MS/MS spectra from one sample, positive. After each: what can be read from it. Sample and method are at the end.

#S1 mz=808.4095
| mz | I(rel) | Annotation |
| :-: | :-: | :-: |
| 70.0654 | 100 | C4H8N+ |
| 213.0870 | 49 | C9H13N2O4+ |
| 187.1442 | 49 | C9H19N2O2+ |
| 481.1927 | 48 |  |
| 86.0965 | 41 | C5H12N+ |
| 215.1393 | 33 | C10H19N2O3+ |
| 185.0921 | 26 | C8H13N2O3+ |
| 300.1186 | 22 | C12H18N3O6+ |
| 182.0813 | 17 | C9H12NO3+ |
| 269.1133 | 12 |  |
| 463.1838 | 8 |  |
| 136.0754 | 7 | C8H10NO+ |
| 203.0654 | 6 |  |
| 175.0712 | 5 | C6H11N2O4+ |
| 328.2241 | 5 |  |
| 72.0811 | 4 | C4H10N+ |
| 482.1967 | 4 |  |
| 120.0805 | 4 | C8H10N+ |
| 101.0711 | 4 | C4H9N2O+ |
Call: Likely formula C37H57N7O13 ([M+H]+, ion C37H58N7O13+). (p = 0.74). RT = 185 s

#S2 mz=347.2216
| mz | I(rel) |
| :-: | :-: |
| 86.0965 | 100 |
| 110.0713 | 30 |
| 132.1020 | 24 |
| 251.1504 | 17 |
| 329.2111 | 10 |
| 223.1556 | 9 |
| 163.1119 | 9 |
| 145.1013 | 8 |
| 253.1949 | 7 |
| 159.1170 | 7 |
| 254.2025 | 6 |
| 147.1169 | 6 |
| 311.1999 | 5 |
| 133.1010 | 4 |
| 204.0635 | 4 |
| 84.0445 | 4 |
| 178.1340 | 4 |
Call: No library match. Formula: undetermined. Fragments with one fitting formula: 163.1119 C11H15O+, 159.1170 C12H15+, 147.1169 C11H15+, 145.1013 C11H13+, 132.1020 C6H14NO2+, 110.0713 C5H8N3+, 86.0965 C5H12N+. Possible markers: 110.0713 (histidine immonium), 86.0965 (leucine or isoleucine immonium). RT = 186 s

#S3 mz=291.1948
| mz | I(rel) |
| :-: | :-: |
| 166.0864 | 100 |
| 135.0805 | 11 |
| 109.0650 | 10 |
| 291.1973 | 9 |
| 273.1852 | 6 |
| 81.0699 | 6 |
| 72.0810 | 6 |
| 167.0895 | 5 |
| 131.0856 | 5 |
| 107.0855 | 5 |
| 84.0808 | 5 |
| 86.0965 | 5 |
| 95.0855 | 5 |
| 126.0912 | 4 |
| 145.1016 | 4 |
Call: The ion is C18H27O3+. Much of the strong signal is not assigned to this ion. RT = 186 s

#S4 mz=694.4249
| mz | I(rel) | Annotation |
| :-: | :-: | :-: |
| 110.0714 | 100 | C5H8N3+ |
| 251.1503 | 53 |  |
| 86.0966 | 50 | C5H12N+ |
| 223.1557 | 48 | C11H19N4O+ |
| 359.1581 | 46 |  |
| 361.1989 | 41 |  |
| 178.1340 | 22 | C10H16N3+ |
| 242.1501 | 17 | C11H20N3O3+ |
| 70.0654 | 11 | C4H8N+ |
| 379.2099 | 9 |  |
| 138.0664 | 9 | C6H8N3O+ |
| 214.1548 | 9 | C10H20N3O2+ |
| 72.0812 | 9 | C4H10N+ |
| 694.4294 | 8 | precursor |
| 492.2928 | 7 | C23H38N7O5+ |
| 204.0634 | 7 | C7H6N7O+ |
| 344.1714 | 7 |  |
| 196.1449 | 6 | C10H18N3O+ |
| 199.1803 | 6 | C11H23N2O+ |
| 120.0806 | 6 | C8H10N+ |
| 563.3311 | 6 |  |
| 206.1285 | 6 | C11H16N3O+ |
Call: Likely formula C32H55N9O8 ([M+H]+, ion C32H56N9O8+). (p = 0.90). RT = 188 s

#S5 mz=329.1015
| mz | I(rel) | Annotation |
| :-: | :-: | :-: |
| 283.0961 | 100 | C17H15O4+ (CH2O2 lost) |
| 311.0908 | 78 | C18H15O5+ (H2O lost) |
| 254.2028 | 37 |  |
| 107.0492 | 29 | C7H7O+ |
| 253.1952 | 28 |  |
| 265.0854 | 24 | C17H13O3+ (CH2O2 + H2O lost) |
| 269.0807 | 17 | C16H13O4+ (C2H4O2 lost) |
| 159.1170 | 16 |  |
| 223.0755 | 15 | C15H11O2+ |
| 241.0862 | 15 | C15H13O3+ (C3H4O3 lost) |
| 145.1012 | 14 | C11H13+ |
| 147.1167 | 14 |  |
| 233.1175 | 11 |  |
| 133.1012 | 10 | C10H13+ |
| 293.0800 | 10 | C18H13O4+ (2 H2O lost) |
| 311.1989 | 10 |  |
| 284.1000 | 9 |  |
| 86.0966 | 9 |  |
| 283.2038 | 8 |  |
| 121.1013 | 7 |  |
| 219.0806 | 7 | C16H11O+ |
| 312.0939 | 7 |  |
Call: Likely formula C18H16O6 ([M+H]+, ion C18H17O6+). (p = 0.83). RT = 189 s

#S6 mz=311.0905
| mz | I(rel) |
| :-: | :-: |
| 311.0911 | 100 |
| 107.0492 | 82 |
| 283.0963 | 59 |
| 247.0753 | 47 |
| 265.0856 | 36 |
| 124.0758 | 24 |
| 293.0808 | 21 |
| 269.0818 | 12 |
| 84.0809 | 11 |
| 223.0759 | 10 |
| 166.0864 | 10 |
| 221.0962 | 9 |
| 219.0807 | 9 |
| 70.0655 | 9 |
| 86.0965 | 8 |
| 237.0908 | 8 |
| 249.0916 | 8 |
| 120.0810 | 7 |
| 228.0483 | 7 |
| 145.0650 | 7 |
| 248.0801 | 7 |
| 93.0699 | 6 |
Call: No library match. Candidate ion formulas, none certain: C10H19N2O7S+ (94% of fragment height); C13H16ClN4O3+ (89% of fragment height). The first would be C10H18N2O7S as [M+H]+. Assuming C10H19N2O7S+: assigned ions: 293.0808 C10H17N2O6S+, 283.0963 C9H19N2O6S+, 269.0818 C8H17N2O6S+, 265.0856 C9H17N2O5S+, 249.0916 C9H17N2O4S+, 247.0753 C9H15N2O4S+, 237.0908 C8H17N2O4S+, 223.0759 C7H15N2O4S+, 221.0962 C8H17N2O3S+, 219.0807 C8H15N2O3S+, 166.0864 C9H12NO2+, 145.0650 C10H9O+, 124.0758 C7H10NO+, 120.0810 C8H10N+, 107.0492 C7H7O+, 93.0699 C7H9+, 86.0965 C5H12N+, 84.0809 C5H10N+, 70.0655 C4H8N+. Mass differences fit H2O to 293.0808, CO to 283.0963, CH2O2 to 265.0856, CH2O2 + H2O to 247.0753. RT = 189 s

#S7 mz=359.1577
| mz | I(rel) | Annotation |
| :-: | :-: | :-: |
| 359.1581 | 100 | precursor |
| 204.0633 | 38 | C9H11NNaO3+ |
| 86.0965 | 32 | C5H12N+ |
| 199.1805 | 13 |  |
| 206.0427 | 10 | C8H9NNaO4+ |
| 227.1758 | 4 |  |
| 221.0661 | 3 |  |
| 146.0574 | 3 | C7H9NNaO+ |
| 327.1313 | 3 | C16H20N2NaO4+ (CH4O lost) |
| 87.0999 | 2 |  |
| 205.0670 | 2 |  |
| 200.1844 | 2 |  |
| 70.0653 | 2 | C4H8N+ |
Call: Likely formula C17H24N2O5 ([M+Na]+, ion C17H24N2NaO5+). (p = 0.79). RT = 190 s

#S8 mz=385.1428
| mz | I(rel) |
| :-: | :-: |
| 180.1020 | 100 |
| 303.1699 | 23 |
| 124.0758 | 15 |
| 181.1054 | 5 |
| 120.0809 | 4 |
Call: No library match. Candidate ion formulas, none certain: C17H25N2O6S+ (95% of fragment height). The first would be C17H24N2O6S as [M+H]+. Assuming C17H25N2O6S+: assigned ions: 303.1699 C17H23N2O3+, 180.1020 C10H14NO2+, 124.0758 C7H10NO+, 120.0809 C8H10N+. RT = 190 s

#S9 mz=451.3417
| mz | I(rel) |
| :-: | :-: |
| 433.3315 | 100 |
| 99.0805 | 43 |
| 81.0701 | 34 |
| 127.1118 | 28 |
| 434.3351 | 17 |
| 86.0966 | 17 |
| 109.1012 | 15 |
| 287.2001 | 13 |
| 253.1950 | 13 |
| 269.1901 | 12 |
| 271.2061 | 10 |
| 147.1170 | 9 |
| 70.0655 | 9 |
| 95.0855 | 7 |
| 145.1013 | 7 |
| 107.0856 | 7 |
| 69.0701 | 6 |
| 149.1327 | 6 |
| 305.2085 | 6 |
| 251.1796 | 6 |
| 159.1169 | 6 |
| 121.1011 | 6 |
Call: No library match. Candidate ion formulas, none certain: C28H43N4O+ (91% of fragment height). Mass differences fit H2O to 433.3315. Fragments with one fitting formula: 159.1169 C12H15+, 149.1327 C11H17+, 147.1170 C11H15+, 145.1013 C11H13+, 121.1011 C9H13+, 109.1012 C8H13+, 107.0856 C8H11+, 99.0805 C6H11O+, 95.0855 C7H11+, 86.0966 C5H12N+, 81.0701 C6H9+, 70.0655 C4H8N+, 69.0701 C5H9+. Possible markers: 86.0966 (leucine or isoleucine immonium). RT = 191 s

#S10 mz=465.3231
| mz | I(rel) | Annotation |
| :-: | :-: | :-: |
| 86.0966 | 100 | C5H12N+ |
| 72.0811 | 52 | C4H10N+ |
| 109.1013 | 49 | C8H13+ |
| 70.0655 | 42 | C4H8N+ |
| 173.1288 | 36 | C8H17N2O2+ |
| 136.0757 | 35 | C8H10NO+ |
| 120.0810 | 29 | C8H10N+ |
| 447.3044 | 23 |  |
| 201.1236 | 22 |  |
| 81.0701 | 19 | C6H9+ |
| 110.0712 | 19 | C5H8N3+ |
| 84.0810 | 18 | C5H10N+ |
| 156.0768 | 17 | C6H10N3O2+ |
| 95.0858 | 15 | C7H11+ |
| 297.2198 | 14 | C19H27N3+• |
| 69.0703 | 13 | C5H9+ |
| 352.2215 | 13 |  |
| 99.0806 | 12 | C6H11O+ |
| 265.1547 | 11 |  |
| 360.1318 | 11 |  |
| 119.0856 | 10 | C9H11+ |
| 315.2315 | 10 | C21H31O2+ |
Call: Ion formula probably C28H41N4O2+. This ion alone may not settle the call. (p = 0.53). RT = 191 s

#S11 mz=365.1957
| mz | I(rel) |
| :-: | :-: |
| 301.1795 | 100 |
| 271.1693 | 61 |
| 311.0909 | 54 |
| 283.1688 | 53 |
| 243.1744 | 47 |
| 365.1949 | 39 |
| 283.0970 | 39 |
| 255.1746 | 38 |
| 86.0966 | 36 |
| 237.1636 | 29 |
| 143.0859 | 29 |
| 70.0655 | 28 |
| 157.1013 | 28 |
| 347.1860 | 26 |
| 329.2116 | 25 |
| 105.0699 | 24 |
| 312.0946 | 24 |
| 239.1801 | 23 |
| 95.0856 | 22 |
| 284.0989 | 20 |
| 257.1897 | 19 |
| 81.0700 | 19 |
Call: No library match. Formula: undetermined. Mass differences fit H2O to 347.1860, CH2O2 + H2O to 301.1795. Fragments with one fitting formula: 157.1013 C12H13+, 143.0859 C11H11+, 105.0699 C8H9+, 95.0856 C7H11+, 86.0966 C5H12N+, 81.0700 C6H9+, 70.0655 C4H8N+. Possible markers: 86.0966 (leucine or isoleucine immonium), 70.0655 (proline immonium). RT = 191 s

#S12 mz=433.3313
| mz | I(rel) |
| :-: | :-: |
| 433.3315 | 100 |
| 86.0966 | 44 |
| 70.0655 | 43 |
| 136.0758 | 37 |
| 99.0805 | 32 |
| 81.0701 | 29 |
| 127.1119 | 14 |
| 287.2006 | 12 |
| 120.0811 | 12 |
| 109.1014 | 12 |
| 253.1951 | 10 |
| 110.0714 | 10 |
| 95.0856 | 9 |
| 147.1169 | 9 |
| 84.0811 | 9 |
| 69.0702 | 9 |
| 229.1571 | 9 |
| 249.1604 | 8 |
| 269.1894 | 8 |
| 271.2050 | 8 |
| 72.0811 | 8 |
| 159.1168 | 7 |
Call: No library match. Formula: undetermined. Fragments with one fitting formula: 159.1168 C12H15+, 147.1169 C11H15+, 136.0758 C8H10NO+, 127.1119 C8H15O+, 120.0811 C8H10N+, 110.0714 C5H8N3+, 109.1014 C8H13+, 99.0805 C6H11O+, 95.0856 C7H11+, 86.0966 C5H12N+, 84.0811 C5H10N+, 81.0701 C6H9+, 72.0811 C4H10N+, 70.0655 C4H8N+, 69.0702 C5H9+. Possible markers: 136.0758 (tyrosine immonium), 120.0811 (phenylalanine immonium), 110.0714 (histidine immonium). RT = 192 s

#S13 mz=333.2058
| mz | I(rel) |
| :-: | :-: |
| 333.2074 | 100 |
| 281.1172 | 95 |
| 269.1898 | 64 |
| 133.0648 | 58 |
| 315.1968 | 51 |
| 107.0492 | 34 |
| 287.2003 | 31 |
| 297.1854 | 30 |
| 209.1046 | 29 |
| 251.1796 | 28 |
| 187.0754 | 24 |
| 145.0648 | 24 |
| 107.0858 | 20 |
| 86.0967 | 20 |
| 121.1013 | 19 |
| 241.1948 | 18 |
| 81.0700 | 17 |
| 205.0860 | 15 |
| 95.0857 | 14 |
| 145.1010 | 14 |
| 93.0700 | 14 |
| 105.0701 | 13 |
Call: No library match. Formula: undetermined. Mass differences fit 2 H2O to 297.1854, CH2O2 to 287.2003, CH2O2 + H2O to 269.1898. Fragments with one fitting formula: 145.1010 C11H13+, 121.1013 C9H13+, 107.0858 C8H11+, 107.0492 C7H7O+, 105.0701 C8H9+, 95.0857 C7H11+, 93.0700 C7H9+, 86.0967 C5H12N+, 81.0700 C6H9+. Possible markers: 86.0967 (leucine or isoleucine immonium). RT = 192 s

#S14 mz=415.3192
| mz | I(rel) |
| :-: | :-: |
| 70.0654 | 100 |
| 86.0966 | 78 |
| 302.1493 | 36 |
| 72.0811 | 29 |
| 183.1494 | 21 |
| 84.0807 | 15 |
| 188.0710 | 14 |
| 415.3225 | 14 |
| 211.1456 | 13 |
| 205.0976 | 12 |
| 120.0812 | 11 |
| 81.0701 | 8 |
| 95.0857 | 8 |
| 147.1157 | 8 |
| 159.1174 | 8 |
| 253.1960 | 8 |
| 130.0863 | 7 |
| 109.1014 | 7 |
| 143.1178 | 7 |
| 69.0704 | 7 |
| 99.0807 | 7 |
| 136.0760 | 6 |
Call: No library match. Formula: undetermined. Fragments with one fitting formula: 159.1174 C12H15+, 136.0760 C8H10NO+, 130.0863 C6H12NO2+, 120.0812 C8H10N+, 109.1014 C8H13+, 99.0807 C6H11O+, 95.0857 C7H11+, 86.0966 C5H12N+, 84.0807 C5H10N+, 81.0701 C6H9+, 72.0811 C4H10N+, 70.0654 C4H8N+, 69.0704 C5H9+. Possible markers: 86.0966 (leucine or isoleucine immonium), 70.0654 (proline immonium). RT = 192 s

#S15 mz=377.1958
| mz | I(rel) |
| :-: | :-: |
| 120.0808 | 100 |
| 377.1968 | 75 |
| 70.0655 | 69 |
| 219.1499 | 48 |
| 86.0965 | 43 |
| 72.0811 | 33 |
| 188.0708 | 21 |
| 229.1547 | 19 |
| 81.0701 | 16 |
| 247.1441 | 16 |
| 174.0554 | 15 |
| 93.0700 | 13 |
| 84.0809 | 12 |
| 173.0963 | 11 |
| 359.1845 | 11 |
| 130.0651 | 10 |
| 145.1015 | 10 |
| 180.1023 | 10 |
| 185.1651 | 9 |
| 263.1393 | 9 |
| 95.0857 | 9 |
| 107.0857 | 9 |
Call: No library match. Formula: undetermined. Mass differences fit H2O to 359.1845. Fragments with one fitting formula: 145.1015 C11H13+, 130.0651 C9H8N+, 120.0808 C8H10N+, 107.0857 C8H11+, 95.0857 C7H11+, 93.0700 C7H9+, 86.0965 C5H12N+, 84.0809 C5H10N+, 81.0701 C6H9+, 72.0811 C4H10N+, 70.0655 C4H8N+. Possible markers: 120.0808 (phenylalanine immonium), 86.0965 (leucine or isoleucine immonium), 70.0655 (proline immonium). RT = 193 s

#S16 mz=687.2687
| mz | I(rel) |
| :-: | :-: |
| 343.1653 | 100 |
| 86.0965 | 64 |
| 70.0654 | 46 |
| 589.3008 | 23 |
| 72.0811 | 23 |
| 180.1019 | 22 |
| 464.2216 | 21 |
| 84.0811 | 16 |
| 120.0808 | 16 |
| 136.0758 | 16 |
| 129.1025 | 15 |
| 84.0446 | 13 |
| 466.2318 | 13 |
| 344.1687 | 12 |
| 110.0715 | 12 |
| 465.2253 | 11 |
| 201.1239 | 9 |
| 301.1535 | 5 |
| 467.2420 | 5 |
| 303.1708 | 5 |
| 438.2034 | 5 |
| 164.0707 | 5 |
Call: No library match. Formula: undetermined. Fragments with one fitting formula: 136.0758 C8H10NO+, 129.1025 C6H13N2O+, 120.0808 C8H10N+, 86.0965 C5H12N+, 84.0811 C5H10N+, 84.0446 C4H6NO+, 72.0811 C4H10N+, 70.0654 C4H8N+. Possible markers: 136.0758 (tyrosine immonium), 120.0808 (phenylalanine immonium), 86.0965 (leucine or isoleucine immonium). RT = 193 s

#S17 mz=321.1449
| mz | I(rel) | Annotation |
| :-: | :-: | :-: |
| 196.0969 | 100 | C10H14NO3+ |
| 285.1231 | 76 | C16H17N2O3+ (2 H2O lost) |
| 108.0808 | 26 | C7H10N+ |
| 258.1113 | 22 | C15H16NO3+ (CH5NO2 lost) |
| 257.1284 | 15 | C15H17N2O2+ (CH2O2 + H2O lost) |
| 303.1334 | 14 | C16H19N2O4+ (H2O lost) |
| 86.0965 | 14 | C5H12N+ |
| 180.1019 | 14 | C10H14NO2+ |
| 126.0915 | 13 | C7H12NO+ |
| 243.1134 | 13 | C14H15N2O2+ (C2H6O3 lost) |
| 275.1143 | 12 | C15H17NO4+• |
| 70.0655 | 12 | C4H8N+ |
| 303.1690 | 11 |  |
| 84.0811 | 10 | C5H10N+ |
| 83.0855 | 10 | C6H11+ |
| 136.0759 | 9 | C8H10NO+ |
| 207.0514 | 8 |  |
| 124.0758 | 7 | C7H10NO+ |
| 256.1157 | 7 |  |
| 304.1164 | 7 |  |
| 81.0703 | 6 | C6H9+ |
| 168.1023 | 6 | C9H14NO2+ |
Call: Ion formula probably C16H21N2O5+. (p = 0.77). RT = 193 s

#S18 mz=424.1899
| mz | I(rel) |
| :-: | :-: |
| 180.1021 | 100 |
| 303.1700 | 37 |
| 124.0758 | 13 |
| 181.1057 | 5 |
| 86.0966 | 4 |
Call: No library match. Candidate ion formulas, none certain: C20H30N3O5S+ (100% of fragment height). Fragments with one fitting formula: 124.0758 C7H10NO+. RT = 194 s

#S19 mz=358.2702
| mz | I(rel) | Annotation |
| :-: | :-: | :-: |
| 86.0966 | 100 | C5H12N+ |
| 199.1806 | 45 | C11H23N2O+ |
| 227.1757 | 17 | C12H23N2O2+ |
| 245.1860 | 6 | C12H25N2O3+ |
Call: Likely formula C18H35N3O4 ([M+H]+, ion C18H36N3O4+). (p = 0.99). RT = 194 s.
Possible structures for C18H35N3O4 [M+H]+ (probability): Leu-leu-leu, CC(C)CC(N)C(=O)NC(CC(C)C)C(=O)NC(CC(C)C)C(=O)O, p=15%; Ile-Ile-Ile, CCC(C)C(N)C(=O)NC(C(=O)NC(C(=O)O)C(C)CC)C(C)CC, p=4%; none of these, p=81%

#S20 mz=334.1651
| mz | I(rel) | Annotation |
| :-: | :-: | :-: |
| 281.1172 | 100 | C18H17O3+ (2 H2O + NH3 lost) |
| 133.0648 | 46 | C9H9O+ |
| 107.0492 | 33 | C7H7O+ |
| 164.0707 | 31 | C9H10NO2+ |
| 187.0753 | 25 | C12H11O2+ |
| 182.0811 | 20 | C9H12NO3+ |
| 271.1691 | 19 |  |
| 105.0700 | 19 | C8H9+ |
| 81.0700 | 18 | C6H9+ |
| 109.1014 | 16 | C8H13+ |
| 209.1049 | 16 | C11H15NO3+• |
| 93.0700 | 16 | C7H9+ |
| 210.1118 | 15 | C11H16NO3+ |
| 159.1170 | 15 | C12H15+ |
| 95.0857 | 15 | C7H11+ |
| 124.0759 | 14 |  |
| 255.2116 | 14 |  |
| 205.0858 | 14 | C12H13O3+ |
| 107.0857 | 13 | C8H11+ |
| 136.0757 | 13 |  |
| 147.1169 | 13 | C11H15+ |
| 86.0967 | 13 |  |
Call: Ion formula probably C18H24NO5+. A better scan would help confirm this. (p = 0.89). RT = 195 s

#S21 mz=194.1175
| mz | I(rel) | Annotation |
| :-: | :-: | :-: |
| 194.1177 | 100 | precursor |
| 135.0441 | 52 | C8H7O2+ (C3H9N lost) |
| 58.0656 | 16 | C3H8N+ |
| 89.0597 | 4 |  |
| 192.0786 | 4 |  |
| 107.0488 | 4 | C7H7O+ (C4H9NO lost) |
| 183.0730 | 3 |  |
| 162.0681 | 2 |  |
Call: [M]+ of C11H16NO2; best candidate, uncertain: (4-carboxyphenyl)methyl-trimethylazanium, C[N+](C)(C)Cc1ccc(C(=O)O)cc1. (p = 0.55). RT = 195 s.
Possible structures for C11H16NO2 [M]+ (probability): (4-carboxyphenyl)methyl-trimethylazanium, C[N+](C)(C)Cc1ccc(C(=O)O)cc1, p=55%; (3-carboxyphenyl)methyl-trimethylazanium, C[N+](C)(C)Cc1cccc(C(=O)O)c1, p=6%; none of these, p=39%

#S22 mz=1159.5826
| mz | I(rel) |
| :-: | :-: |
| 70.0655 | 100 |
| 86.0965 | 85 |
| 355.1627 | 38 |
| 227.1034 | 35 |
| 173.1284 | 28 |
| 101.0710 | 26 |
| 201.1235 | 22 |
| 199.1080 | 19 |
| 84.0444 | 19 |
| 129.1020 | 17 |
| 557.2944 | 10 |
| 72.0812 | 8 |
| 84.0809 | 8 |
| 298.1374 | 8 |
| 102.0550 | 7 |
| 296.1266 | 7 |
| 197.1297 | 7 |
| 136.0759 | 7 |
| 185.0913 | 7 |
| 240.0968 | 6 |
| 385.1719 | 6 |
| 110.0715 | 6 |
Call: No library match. Formula: undetermined. Fragments with one fitting formula: 136.0759 C8H10NO+, 102.0550 C4H8NO2+, 101.0710 C4H9N2O+, 86.0965 C5H12N+, 84.0809 C5H10N+, 84.0444 C4H6NO+, 72.0812 C4H10N+, 70.0655 C4H8N+. Possible markers: 86.0965 (leucine or isoleucine immonium), 84.0444 (glutamate or glutamine fragment), 70.0655 (proline immonium). RT = 196 s
